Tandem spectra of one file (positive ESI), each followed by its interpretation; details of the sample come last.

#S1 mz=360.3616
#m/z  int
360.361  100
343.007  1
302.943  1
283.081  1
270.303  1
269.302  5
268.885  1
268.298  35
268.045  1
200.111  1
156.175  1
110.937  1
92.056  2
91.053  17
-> [M]+ of C25H46N; probably Cetalkonium, CCCCCCCCCCCCCCCC[N+](C)(C)Cc1ccccc1 or a near isomer. This scan alone may not settle the call. Estimated probability 0.77. Retention 6.9 min. Energy setting: 15.
Structure candidates for C25H46N [M]+, most likely first: Cetalkonium, CCCCCCCCCCCCCCCC[N+](C)(C)Cc1ccccc1 (77%); something else (23%)

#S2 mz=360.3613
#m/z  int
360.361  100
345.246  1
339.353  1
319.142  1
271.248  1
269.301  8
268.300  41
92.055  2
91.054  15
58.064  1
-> [M]+ of C25H46N; probably Cetalkonium, CCCCCCCCCCCCCCCC[N+](C)(C)Cc1ccccc1 or a near isomer. This scan alone may not settle the call. Estimated probability 0.77. Retention 6.8 min. Energy setting: 15.
Structure candidates for C25H46N [M]+, most likely first: Cetalkonium, CCCCCCCCCCCCCCCC[N+](C)(C)Cc1ccccc1 (77%); something else (23%)

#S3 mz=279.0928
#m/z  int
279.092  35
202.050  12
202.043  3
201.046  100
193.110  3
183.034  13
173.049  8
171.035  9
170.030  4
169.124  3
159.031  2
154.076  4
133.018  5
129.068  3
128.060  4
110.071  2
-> Losses from the precursor: C6H6 to 201.046. [M+H]+ of C18H15OP; best candidate, uncertain: Triphenylphosphine oxide, O=P(c1ccccc1)(c1ccccc1)c1ccccc1. Likely class: Benzene and substituted derivatives. Estimated probability 0.70. Retention 7.2 min. Energy setting: 15.
Structure candidates for C18H15OP [M+H]+, most likely first: Triphenylphosphine oxide, O=P(c1ccccc1)(c1ccccc1)c1ccccc1 (70%); something else (30%)

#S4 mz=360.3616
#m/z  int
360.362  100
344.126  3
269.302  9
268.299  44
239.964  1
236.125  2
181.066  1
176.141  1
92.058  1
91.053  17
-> [M]+ of C25H46N; probably Cetalkonium, CCCCCCCCCCCCCCCC[N+](C)(C)Cc1ccccc1 or a near isomer. This scan alone may not settle the call. Estimated probability 0.77. Retention 7.1 min. Energy setting: 15.
Structure candidates for C25H46N [M]+, most likely first: Cetalkonium, CCCCCCCCCCCCCCCC[N+](C)(C)Cc1ccccc1 (77%); something else (23%)

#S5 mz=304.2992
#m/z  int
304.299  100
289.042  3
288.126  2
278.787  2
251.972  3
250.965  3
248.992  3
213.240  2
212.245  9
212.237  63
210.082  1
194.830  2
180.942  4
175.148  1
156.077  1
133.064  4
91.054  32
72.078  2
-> [M]+ of C21H38N: Benzododecinium, CCCCCCCCCCCC[N+](C)(C)Cc1ccccc1, or an isomer much like it. Likely class: Benzene and substituted derivatives. This scan alone may not settle the call. Estimated probability 0.91. Retention 6.8 min. Energy setting: 15.
Structure candidates for C21H38N [M]+, most likely first: Benzododecinium, CCCCCCCCCCCC[N+](C)(C)Cc1ccccc1 (91%); something else (9%)

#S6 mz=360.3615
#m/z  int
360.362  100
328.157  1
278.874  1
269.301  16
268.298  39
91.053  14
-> [M]+ of C25H46N; probably Cetalkonium, CCCCCCCCCCCCCCCC[N+](C)(C)Cc1ccccc1 or a near isomer. This scan alone may not settle the call. Estimated probability 0.77. Retention 6.8 min. Energy setting: 15.
Structure candidates for C25H46N [M]+, most likely first: Cetalkonium, CCCCCCCCCCCCCCCC[N+](C)(C)Cc1ccccc1 (77%); something else (23%)

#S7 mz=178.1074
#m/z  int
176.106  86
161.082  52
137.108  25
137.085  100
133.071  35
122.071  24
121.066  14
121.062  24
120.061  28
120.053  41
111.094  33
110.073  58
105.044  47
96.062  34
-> Best ion formula, uncertain: C8H12N5+. Some main peaks are unassigned, so the spectrum may be mixed. Retention 7.2 min. Energy setting: 15.

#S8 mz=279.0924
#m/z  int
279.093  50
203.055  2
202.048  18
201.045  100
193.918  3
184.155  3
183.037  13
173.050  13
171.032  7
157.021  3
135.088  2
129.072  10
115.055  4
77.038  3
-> Losses from the precursor: C6H6 to 201.045. [M+H]+ of C18H15OP, probably Triphenylphosphine oxide, O=P(c1ccccc1)(c1ccccc1)c1ccccc1. Likely class: Benzene and substituted derivatives. Estimated probability 0.70. Retention 7.2 min. Energy setting: 15.
Structure candidates for C18H15OP [M+H]+, most likely first: Triphenylphosphine oxide, O=P(c1ccccc1)(c1ccccc1)c1ccccc1 (70%); something else (30%)

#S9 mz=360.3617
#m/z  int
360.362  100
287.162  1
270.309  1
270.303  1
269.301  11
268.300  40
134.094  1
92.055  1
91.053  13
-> [M]+ of C25H46N; a weak lead is Cetalkonium, CCCCCCCCCCCCCCCC[N+](C)(C)Cc1ccccc1 or something close to it. Likely class: Benzene and substituted derivatives. This scan alone may not settle the call. Estimated probability 0.51. Retention 6.8 min. Energy setting: 15.
Structure candidates for C25H46N [M]+, most likely first: Cetalkonium, CCCCCCCCCCCCCCCC[N+](C)(C)Cc1ccccc1 (51%); something else (49%)

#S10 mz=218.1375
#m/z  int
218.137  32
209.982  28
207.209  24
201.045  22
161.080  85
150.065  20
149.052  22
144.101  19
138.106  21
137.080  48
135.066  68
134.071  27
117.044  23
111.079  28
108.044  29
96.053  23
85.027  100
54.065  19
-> Best ion formula, uncertain: C10H20NO4+. This scan alone may not settle the call. Estimated probability 0.70. Retention 7.2 min. Energy setting: 15.

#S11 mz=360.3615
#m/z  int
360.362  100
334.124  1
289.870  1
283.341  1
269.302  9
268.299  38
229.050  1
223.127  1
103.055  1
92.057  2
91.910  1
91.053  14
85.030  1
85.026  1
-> [M]+ of C25H46N; probably Cetalkonium, CCCCCCCCCCCCCCCC[N+](C)(C)Cc1ccccc1 or a near isomer. This scan alone may not settle the call. Estimated probability 0.77. Retention 6.8 min. Energy setting: 15.
Structure candidates for C25H46N [M]+, most likely first: Cetalkonium, CCCCCCCCCCCCCCCC[N+](C)(C)Cc1ccccc1 (77%); something else (23%)

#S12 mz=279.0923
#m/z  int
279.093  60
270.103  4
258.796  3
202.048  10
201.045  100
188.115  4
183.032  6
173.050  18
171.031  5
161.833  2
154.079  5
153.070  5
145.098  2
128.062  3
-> Losses from the precursor: C6H6 to 201.045. Likely formula C18H15OP ([M+H]+, ion C18H16OP+). Likely class: Benzene and substituted derivatives. This scan alone may not settle the call. Estimated probability 0.93. Retention 7.2 min. Energy setting: 15.
Structure candidates for C18H15OP [M+H]+, most likely first: Triphenylphosphine oxide, O=P(c1ccccc1)(c1ccccc1)c1ccccc1 (10%); something else (90%)

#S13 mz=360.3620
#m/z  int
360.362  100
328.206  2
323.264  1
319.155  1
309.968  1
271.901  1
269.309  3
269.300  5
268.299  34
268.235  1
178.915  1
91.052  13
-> [M]+ of C25H46N; probably Cetalkonium, CCCCCCCCCCCCCCCC[N+](C)(C)Cc1ccccc1 or a near isomer. This scan alone may not settle the call. Estimated probability 0.77. Retention 6.9 min. Energy setting: 15.
Structure candidates for C25H46N [M]+, most likely first: Cetalkonium, CCCCCCCCCCCCCCCC[N+](C)(C)Cc1ccccc1 (77%); something else (23%)

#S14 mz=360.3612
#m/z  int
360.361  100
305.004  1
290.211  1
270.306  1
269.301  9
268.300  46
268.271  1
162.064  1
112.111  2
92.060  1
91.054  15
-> [M]+ of C25H46N; probably Cetalkonium, CCCCCCCCCCCCCCCC[N+](C)(C)Cc1ccccc1 or a near isomer. This scan alone may not settle the call. Estimated probability 0.77. Retention 7.1 min. Energy setting: 15.
Structure candidates for C25H46N [M]+, most likely first: Cetalkonium, CCCCCCCCCCCCCCCC[N+](C)(C)Cc1ccccc1 (77%); something else (23%)

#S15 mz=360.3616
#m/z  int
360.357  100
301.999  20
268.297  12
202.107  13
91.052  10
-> Best ion formula, uncertain: C25H46N+. Retention 7.2 min. Energy setting: 15.

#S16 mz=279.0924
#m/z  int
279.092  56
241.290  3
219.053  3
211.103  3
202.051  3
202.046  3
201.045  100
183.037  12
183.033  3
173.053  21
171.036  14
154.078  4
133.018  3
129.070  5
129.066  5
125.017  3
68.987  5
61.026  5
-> Losses from the precursor: C6H6 to 201.045. [M+H]+ of C18H15OP; best candidate, uncertain: Triphenylphosphine oxide, O=P(c1ccccc1)(c1ccccc1)c1ccccc1. Likely class: Benzene and substituted derivatives. Estimated probability 0.69. Retention 7.2 min. Energy setting: 15.
Structure candidates for C18H15OP [M+H]+, most likely first: Triphenylphosphine oxide, O=P(c1ccccc1)(c1ccccc1)c1ccccc1 (69%); something else (31%)

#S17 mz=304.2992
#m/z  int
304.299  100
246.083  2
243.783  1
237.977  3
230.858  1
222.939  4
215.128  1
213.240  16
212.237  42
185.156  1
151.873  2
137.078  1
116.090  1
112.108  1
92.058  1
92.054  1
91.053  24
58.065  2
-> [M]+ of C21H38N: Benzododecinium, CCCCCCCCCCCC[N+](C)(C)Cc1ccccc1, or an isomer much like it. Likely class: Benzene and substituted derivatives. This scan alone may not settle the call. Estimated probability 0.91. Retention 6.8 min. Energy setting: 15.
Structure candidates for C21H38N [M]+, most likely first: Benzododecinium, CCCCCCCCCCCC[N+](C)(C)Cc1ccccc1 (91%); something else (9%)

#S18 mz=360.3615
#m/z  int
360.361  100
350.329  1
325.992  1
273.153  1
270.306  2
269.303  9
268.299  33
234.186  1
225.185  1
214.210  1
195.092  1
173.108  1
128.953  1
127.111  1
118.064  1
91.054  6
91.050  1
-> [M]+ of C25H46N; probably Cetalkonium, CCCCCCCCCCCCCCCC[N+](C)(C)Cc1ccccc1 or a near isomer. This scan alone may not settle the call. Estimated probability 0.77. Retention 6.9 min. Energy setting: 15.
Structure candidates for C25H46N [M]+, most likely first: Cetalkonium, CCCCCCCCCCCCCCCC[N+](C)(C)Cc1ccccc1 (77%); something else (23%)

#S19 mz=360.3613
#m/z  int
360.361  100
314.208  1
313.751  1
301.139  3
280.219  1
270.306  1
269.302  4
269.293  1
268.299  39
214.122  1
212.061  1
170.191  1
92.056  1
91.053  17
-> [M]+ of C25H46N; probably Cetalkonium, CCCCCCCCCCCCCCCC[N+](C)(C)Cc1ccccc1 or a near isomer. This scan alone may not settle the call. Estimated probability 0.77. Retention 6.8 min. Energy setting: 15.
Structure candidates for C25H46N [M]+, most likely first: Cetalkonium, CCCCCCCCCCCCCCCC[N+](C)(C)Cc1ccccc1 (77%); something else (23%)

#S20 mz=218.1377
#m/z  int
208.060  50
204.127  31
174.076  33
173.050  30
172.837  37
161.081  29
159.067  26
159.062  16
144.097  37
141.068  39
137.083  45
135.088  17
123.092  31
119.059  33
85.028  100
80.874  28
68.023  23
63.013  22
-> Best ion formula, uncertain: C10H20NO4+. Some main peaks are unassigned, so the spectrum may be mixed. Retention 7.2 min. Energy setting: 15.

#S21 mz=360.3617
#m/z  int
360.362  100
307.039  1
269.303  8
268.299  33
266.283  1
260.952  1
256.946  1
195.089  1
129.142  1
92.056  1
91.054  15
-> [M]+ of C25H46N; probably Cetalkonium, CCCCCCCCCCCCCCCC[N+](C)(C)Cc1ccccc1 or a near isomer. This scan alone may not settle the call. Estimated probability 0.77. Retention 7.1 min. Energy setting: 15.
Structure candidates for C25H46N [M]+, most likely first: Cetalkonium, CCCCCCCCCCCCCCCC[N+](C)(C)Cc1ccccc1 (77%); something else (23%)

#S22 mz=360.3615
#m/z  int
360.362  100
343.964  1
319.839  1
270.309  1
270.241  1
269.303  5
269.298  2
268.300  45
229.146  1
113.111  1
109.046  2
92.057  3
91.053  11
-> [M]+ of C25H46N; probably Cetalkonium, CCCCCCCCCCCCCCCC[N+](C)(C)Cc1ccccc1 or a near isomer. This scan alone may not settle the call. Estimated probability 0.77. Retention 7.0 min. Energy setting: 15.
Structure candidates for C25H46N [M]+, most likely first: Cetalkonium, CCCCCCCCCCCCCCCC[N+](C)(C)Cc1ccccc1 (77%); something else (23%)

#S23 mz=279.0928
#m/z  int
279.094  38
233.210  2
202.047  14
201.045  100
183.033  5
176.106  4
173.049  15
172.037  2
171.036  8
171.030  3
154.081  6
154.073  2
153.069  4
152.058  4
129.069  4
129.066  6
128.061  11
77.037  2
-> Losses from the precursor: C6H6 to 201.045. [M+H]+ of C18H15OP; best candidate, uncertain: Triphenylphosphine oxide, O=P(c1ccccc1)(c1ccccc1)c1ccccc1. Likely class: Benzene and substituted derivatives. Estimated probability 0.69. Retention 7.2 min. Energy setting: 15.
Structure candidates for C18H15OP [M+H]+, most likely first: Triphenylphosphine oxide, O=P(c1ccccc1)(c1ccccc1)c1ccccc1 (69%); something else (31%)

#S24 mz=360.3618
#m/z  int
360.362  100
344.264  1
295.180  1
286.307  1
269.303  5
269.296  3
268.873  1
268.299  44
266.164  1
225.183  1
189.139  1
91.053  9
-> [M]+ of C25H46N; probably Cetalkonium, CCCCCCCCCCCCCCCC[N+](C)(C)Cc1ccccc1 or a near isomer. This scan alone may not settle the call. Estimated probability 0.77. Retention 7.0 min. Energy setting: 15.
Structure candidates for C25H46N [M]+, most likely first: Cetalkonium, CCCCCCCCCCCCCCCC[N+](C)(C)Cc1ccccc1 (77%); something else (23%)

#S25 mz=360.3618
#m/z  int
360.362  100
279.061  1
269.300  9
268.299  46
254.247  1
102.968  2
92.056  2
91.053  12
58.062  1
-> [M]+ of C25H46N; probably Cetalkonium, CCCCCCCCCCCCCCCC[N+](C)(C)Cc1ccccc1 or a near isomer. This scan alone may not settle the call. Estimated probability 0.77. Retention 7.0 min. Energy setting: 15.
Structure candidates for C25H46N [M]+, most likely first: Cetalkonium, CCCCCCCCCCCCCCCC[N+](C)(C)Cc1ccccc1 (77%); something else (23%)

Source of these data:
MS platform: Waters SYNAPT G2-S
